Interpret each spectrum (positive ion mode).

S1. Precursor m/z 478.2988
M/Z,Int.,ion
380.331,1.000,C27H42N+ (H2O4S lost)
398.342,0.352,C27H44NO+ (SO3 lost)
478.299,0.538,C27H44NO4S+ precursor
Ion formula probably C27H44NO4S+. RT = 4.2 min

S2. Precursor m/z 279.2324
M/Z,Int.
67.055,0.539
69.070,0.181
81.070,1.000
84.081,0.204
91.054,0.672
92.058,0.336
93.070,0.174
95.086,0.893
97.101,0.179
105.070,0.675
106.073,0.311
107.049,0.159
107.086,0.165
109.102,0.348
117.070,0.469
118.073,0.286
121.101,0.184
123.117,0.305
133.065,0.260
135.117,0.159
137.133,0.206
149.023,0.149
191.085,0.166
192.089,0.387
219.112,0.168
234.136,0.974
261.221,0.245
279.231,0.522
Losses from the precursor: H2O to 261.221. Small ions: 137.133 C10H17+, 123.117 C9H15+, 109.102 C8H13+, 107.086 C8H11+, 107.049 C7H7O+, 105.070 C8H9+, 97.101 C7H13+, 95.086 C7H11+, 93.070 C7H9+, 91.054 C7H7+, 81.070 C6H9+, 69.070 C5H9+, 67.055 C5H7+. No formula scored well. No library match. RT = 4.5 min

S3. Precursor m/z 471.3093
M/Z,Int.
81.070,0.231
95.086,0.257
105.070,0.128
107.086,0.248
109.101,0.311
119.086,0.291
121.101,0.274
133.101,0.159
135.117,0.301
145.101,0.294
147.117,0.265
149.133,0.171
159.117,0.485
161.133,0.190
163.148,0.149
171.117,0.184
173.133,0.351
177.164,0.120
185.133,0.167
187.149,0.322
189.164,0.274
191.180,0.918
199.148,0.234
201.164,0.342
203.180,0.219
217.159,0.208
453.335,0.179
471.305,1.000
Small ions: 173.133 C13H17+, 171.117 C13H15+, 163.148 C12H19+, 161.133 C12H17+, 159.117 C12H15+, 149.133 C11H17+, 147.117 C11H15+, 145.101 C11H13+, 133.101 C10H13+, 119.086 C9H11+, 109.101 C8H13+, 107.086 C8H11+, 105.070 C8H9+, 95.086 C7H11+, 81.070 C6H9+. No formula scored well. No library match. RT = 4.9 min

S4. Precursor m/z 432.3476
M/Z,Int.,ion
70.065,0.037,C4H8N+
95.086,0.011,C7H11+
105.070,0.013,C8H9+
107.086,0.012,C8H11+
109.102,0.012,C8H13+
114.092,0.026,C6H12NO+
119.085,0.022,C9H11+
121.101,0.014,
124.112,0.010,C8H14N+
126.128,0.011,C8H16N+
142.123,0.014,C8H16NO+
145.102,0.016,C11H13+
146.027,0.012,
147.117,0.023,C11H15+
159.117,0.023,C12H15+
161.133,0.045,C12H17+
253.197,0.021,
255.211,0.159,C19H27+ (C8H19NO3 lost)
271.206,0.017,C19H27O+ (C8H19NO2 lost)
273.222,0.180,C19H29O+ (C8H17NO2 lost)
274.228,0.010,
289.217,0.014,C19H29O2+ (C8H17NO lost)
357.277,0.055,
385.307,0.011,
392.448,0.010,
396.331,0.020,
414.339,0.126,
432.348,1.000,C27H46NO3+ precursor
Ion C27H46NO3+, likely [M+H]+ of C27H45NO3; structure open. RT = 4.4 min

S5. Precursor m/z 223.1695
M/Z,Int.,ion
67.055,0.069,C5H7+ (C9H16O2 lost)
79.054,0.158,C6H7+ (C8H16O2 lost)
79.869,0.047,
81.070,0.097,C6H9+ (C8H14O2 lost)
83.049,0.066,C5H7O+ (C9H16O lost)
93.070,0.146,C7H9+ (C7H14O2 lost)
95.086,0.070,C7H11+ (C7H12O2 lost)
97.065,0.053,C6H9O+ (C8H14O lost)
107.085,0.086,C8H11+ (C6H12O2 lost)
111.044,0.075,C6H7O2+ (C8H16 lost)
145.101,0.054,C11H13+ (C3H10O2 lost)
177.163,0.142,C13H21+ (CH2O2 lost)
223.169,1.000,C14H23O2+ precursor
Ion C14H23O2+, likely [M+H]+ of C14H22O2; structure open. RT = 4.1 min

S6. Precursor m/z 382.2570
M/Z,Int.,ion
180.928,0.041,
209.115,0.051,C10H18NaO3+ (C9H19NO2 lost)
223.131,0.118,C11H20NaO3+ (C8H17NO2 lost)
225.878,0.042,
364.248,0.087,
365.230,0.116,C19H34NaO5+ (NH3 lost)
382.257,1.000,C19H37NNaO5+ precursor
Ion formula probably C19H37NNaO5+. RT = 4.3 min

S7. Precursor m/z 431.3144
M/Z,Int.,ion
81.070,0.106,C6H9+
93.070,0.056,C7H9+
95.086,0.103,C7H11+
105.070,0.069,C8H9+
107.086,0.195,C8H11+
109.064,0.078,C7H9O+
113.060,0.057,C6H9O2+
119.086,0.615,C9H11+
121.101,0.103,
125.096,0.070,C8H13O+
133.102,0.108,C10H13+
135.081,0.252,C9H11O+
135.116,0.078,
145.102,0.107,C11H13+
147.118,0.102,C11H15+
159.117,0.078,C12H15+
211.148,0.069,C16H19+
213.164,0.134,C16H21+
231.173,0.084,
271.205,0.099,C19H27O+ (C8H16O3 lost)
333.240,0.078,
342.686,0.054,
395.294,0.083,
413.311,0.155,
431.317,1.000,C27H43O4+ precursor
Ion formula probably C27H43O4+. A better scan would help confirm this. RT = 4.5 min

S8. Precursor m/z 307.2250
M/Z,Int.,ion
50.938,0.042,
51.910,0.045,
55.055,0.073,C4H7+
59.918,0.044,
62.901,0.053,
67.055,0.071,C5H7+
69.070,0.086,C5H9+
78.104,0.054,
79.054,0.087,C6H7+
81.070,0.117,C6H9+
83.086,0.068,C6H11+
93.070,0.102,C7H9+
95.049,0.148,C6H7O+
95.085,0.122,C7H11+
105.069,0.054,C8H9+
107.086,0.054,C8H11+
109.101,0.092,C8H13+ (C9H19NaO3 lost)
123.081,0.073,C8H11O+ (C9H21NaO2 lost)
131.086,0.082,C10H11+ (C7H21NaO3 lost)
133.101,0.062,C10H13+ (C7H19NaO3 lost)
135.117,0.074,
137.096,0.068,C9H13O+ (C8H19NaO2 lost)
149.096,0.072,C10H13O+ (C7H19NaO2 lost)
151.112,0.099,C10H15O+ (C7H17NaO2 lost)
163.112,0.073,C11H15O+ (C6H17NaO2 lost)
275.202,0.142,
307.223,1.000,C17H32NaO3+ precursor
Ion formula probably C17H32NaO3+. This ion alone may not settle the call. RT = 4.5 min

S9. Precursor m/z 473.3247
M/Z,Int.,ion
70.095,0.046,
71.050,0.060,C4H7O+
81.070,0.082,C6H9+
95.086,0.164,C7H11+
105.069,0.056,C8H9+
109.101,0.078,C8H13+
121.102,0.102,
133.101,0.087,C10H13+
135.117,0.055,
145.101,0.081,C11H13+
147.117,0.129,C11H15+
149.096,0.062,C10H13O+
159.117,0.083,C12H15+
161.132,0.077,C12H17+
173.132,0.080,
175.148,0.099,C13H19+
189.164,0.076,C14H21+
473.326,1.000,C29H45O5+ precursor
Ion formula probably C29H45O5+. RT = 4.8 min

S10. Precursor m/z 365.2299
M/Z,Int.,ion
64.884,0.030,
69.045,0.103,
81.070,0.035,C6H9+
83.108,0.031,
105.070,0.035,C8H9+
109.101,0.043,C8H13+
121.102,0.038,
135.117,0.042,
157.870,0.037,
185.133,0.057,C14H17+ (C5H17NaO5 lost)
365.231,1.000,C19H34NaO5+ precursor
Ion formula C19H34NaO5+; adduct and structure open. This ion alone may not settle the call. RT = 4.7 min

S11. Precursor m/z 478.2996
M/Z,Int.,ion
380.332,1.000,C27H42N+ (H2O4S lost)
398.342,0.386,C27H44NO+ (SO3 lost)
478.299,0.588,C27H44NO4S+ precursor
Ion formula probably C27H44NO4S+. A better scan would help confirm this. RT = 4.6 min

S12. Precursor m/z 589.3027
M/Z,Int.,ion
211.123,0.045,C14H15N2+
299.139,0.144,C17H19N2O3+
301.156,0.080,
333.183,0.296,C21H23N3O+•
346.191,0.453,C22H24N3O+
348.208,0.459,C22H26N3O+
392.197,0.145,C23H26N3O3+ (C10H15NO3 lost)
404.197,0.033,
405.206,0.104,C26H29O4+ (C7H12N4O2 lost)
406.212,0.225,C24H28N3O3+ (C9H13NO3 lost)
421.236,0.159,C25H31N3O3+•
447.215,0.085,
464.218,1.000,C26H30N3O5+ (C7H11NO lost)
465.226,0.495,C26H31N3O5+•
466.235,0.093,C26H32N3O5+ (C7H9NO lost)
589.300,0.221,C33H41N4O6+ precursor
Ion C33H41N4O6+, likely [M+H]+ of C33H40N4O6; structure open. RT = 4.4 min.
Structure candidates for C33H40N4O6 [M+H]+, most likely first: CC=C1C(=CC2=NC(=Cc3[nH]c(CC4NC(=O)C(CC)=C4C)c(C)c3CCC(=O)O)C(CCC(=O)O)=C2C)NC(=O)C1C (in silico), p=10%; other, p=90%

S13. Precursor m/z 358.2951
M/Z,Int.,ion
58.066,0.059,C3H8N+
60.045,0.851,C2H6NO+
79.055,0.050,C6H7+
81.070,0.086,C6H9+
95.086,0.131,C7H11+
109.101,0.076,C8H13+
158.154,0.187,C9H20NO+
184.134,0.063,C10H18NO2+ (C10H22O2 lost)
202.144,1.000,C10H20NO3+ (C10H20O lost)
223.206,0.058,C15H27O+ (C5H13NO3 lost)
230.174,0.077,
340.285,0.073,C20H38NO3+ (H2O lost)
Ion formula probably C20H40NO4+. A better scan would help confirm this. RT = 4.7 min

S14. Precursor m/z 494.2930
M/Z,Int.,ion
70.065,0.147,C4H8N+
109.101,0.079,C8H13+
114.091,0.069,C6H12NO+
121.101,0.046,
124.112,0.035,
126.128,0.045,C8H16N+
142.897,0.030,
147.117,0.043,C11H15+
157.101,0.128,C12H13+
253.195,0.182,C19H25+
257.957,0.032,
269.775,0.031,
351.158,0.032,
378.314,0.156,C24H42O3+•
396.327,1.000,C27H42NO+ (H2O4S lost)
414.337,0.381,C27H44NO2+ (SO3 lost)
494.293,0.969,C27H44NO5S+ precursor
Ion C27H44NO5S+, likely [M+H]+ of C27H43NO5S; structure open. Likely class: Steroids and steroid derivatives. RT = 4.4 min.
Structure candidates for C27H43NO5S [M+H]+, most likely first: CC1CCC2(NC1)OC1CC3C4CC=C5CC(OS(=O)(=O)O)CCC5(C)C4CCC3(C)C1C2C (in silico), p=14%; other, p=86%

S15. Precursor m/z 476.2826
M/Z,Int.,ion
378.316,1.000,C27H40N+ (H2O4S lost)
396.327,0.377,C27H42NO+ (SO3 lost)
418.366,0.032,
476.283,0.503,C27H42NO4S+ precursor
Ion formula probably C27H42NO4S+. A better scan would help confirm this. RT = 4.3 min

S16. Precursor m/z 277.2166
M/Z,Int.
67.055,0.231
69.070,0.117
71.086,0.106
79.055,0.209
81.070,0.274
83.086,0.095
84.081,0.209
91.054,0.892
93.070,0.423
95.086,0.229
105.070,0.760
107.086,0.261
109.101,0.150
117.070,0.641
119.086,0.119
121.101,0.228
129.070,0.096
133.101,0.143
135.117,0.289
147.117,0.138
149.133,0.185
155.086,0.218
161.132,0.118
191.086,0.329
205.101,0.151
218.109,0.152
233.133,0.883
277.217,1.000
Small ions: 161.132 C12H17+, 149.133 C11H17+, 147.117 C11H15+, 133.101 C10H13+, 119.086 C9H11+, 117.070 C9H9+, 109.101 C8H13+, 107.086 C8H11+, 105.070 C8H9+, 95.086 C7H11+, 93.070 C7H9+, 91.054 C7H7+, 84.081 C5H10N+, 83.086 C6H11+, 81.070 C6H9+, 79.055 C6H7+, 71.086 C5H11+, 69.070 C5H9+, 67.055 C5H7+. No formula scored well. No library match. RT = 4.4 min

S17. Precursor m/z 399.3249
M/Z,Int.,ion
67.055,0.163,C5H7+
77.945,0.107,
81.070,0.320,C6H9+
93.070,0.141,C7H9+
95.086,0.332,C7H11+
107.085,0.326,C8H11+
109.101,1.000,C8H13+
121.101,0.207,
133.101,0.135,C10H13+
145.101,0.184,C11H13+
147.116,0.239,C11H15+
159.117,0.183,C12H15+
161.132,0.377,C12H17+
173.132,0.134,C13H17+
185.132,0.136,C14H17+
187.148,0.153,C14H19+
197.132,0.119,C15H17+
199.147,0.136,
201.162,0.155,
226.180,0.243,
243.207,0.123,
253.196,0.251,C19H25+ (C8H18O2 lost)
255.211,0.266,C19H27+ (C8H16O2 lost)
271.206,0.145,C19H27O+ (C8H16O lost)
273.222,0.403,C19H29O+ (C8H14O lost)
288.240,0.137,
333.351,0.125,
381.317,0.446,
Ion formula probably C27H43O2+. A better scan would help confirm this. RT = 4.2 min

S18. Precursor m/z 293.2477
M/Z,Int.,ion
55.055,0.071,C4H7+
67.055,0.200,C5H7+
69.070,0.063,C5H9+
79.054,0.052,C6H7+
81.070,0.218,C6H9+
83.086,0.035,C6H11+
91.054,0.047,C7H7+
93.070,0.089,C7H9+
95.049,0.032,C6H7O+ (C13H26O lost)
95.086,0.176,C7H11+ (C12H22O2 lost)
97.101,0.024,C7H13+ (C12H20O2 lost)
105.070,0.034,C8H9+ (C11H24O2 lost)
107.086,0.074,C8H11+ (C11H22O2 lost)
109.101,0.075,C8H13+ (C11H20O2 lost)
119.086,0.036,C9H11+ (C10H22O2 lost)
121.101,0.060,
123.080,0.026,C8H11O+ (C11H22O lost)
123.117,0.026,C9H15+ (C10H18O2 lost)
131.086,0.027,C10H11+ (C9H22O2 lost)
133.101,0.036,C10H13+ (C9H20O2 lost)
135.117,0.043,
147.117,0.029,C11H15+ (C8H18O2 lost)
149.096,0.040,C10H13O+ (C9H20O lost)
151.112,0.041,C10H15O+ (C9H18O lost)
159.117,0.026,C12H15+ (C7H18O2 lost)
161.133,0.023,C12H17+ (C7H16O2 lost)
275.201,0.089,
293.247,1.000,C19H33O2+ precursor
A weak lead: FA 18:3 methyl ester, C19H32O2, [M+H]+. RT = 4.9 min

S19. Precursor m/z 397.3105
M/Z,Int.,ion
81.070,0.562,C6H9+
93.070,0.289,C7H9+
95.086,0.457,C7H11+
107.049,0.186,C7H7O+
107.086,0.474,C8H11+
109.102,0.813,C8H13+
119.086,0.362,C9H11+
121.101,0.350,
133.102,0.186,C10H13+
135.115,0.222,
143.086,0.228,C11H11+
145.101,0.408,C11H13+
147.117,0.273,C11H15+
149.132,0.215,C11H17+
157.102,0.361,C12H13+
159.117,0.466,C12H15+
161.133,0.331,C12H17+
171.117,0.337,C13H15+
189.164,0.290,C14H21+
197.132,0.244,C15H17+
201.165,0.242,C15H21+ (C12H20O2 lost)
213.164,0.234,C16H21+ (C11H20O2 lost)
235.168,0.193,
253.194,0.506,C19H25+ (C8H16O2 lost)
297.222,0.191,C21H29O+ (C6H12O lost)
354.849,0.185,
361.288,0.288,C27H37+ (2 H2O lost)
379.301,1.000,
Ion formula C27H41O2+; adduct and structure open. Likely class: Steroids and steroid derivatives. RT = 4.8 min

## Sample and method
Source given for the study: environmental samples
Acquired on: Q Exactive
Run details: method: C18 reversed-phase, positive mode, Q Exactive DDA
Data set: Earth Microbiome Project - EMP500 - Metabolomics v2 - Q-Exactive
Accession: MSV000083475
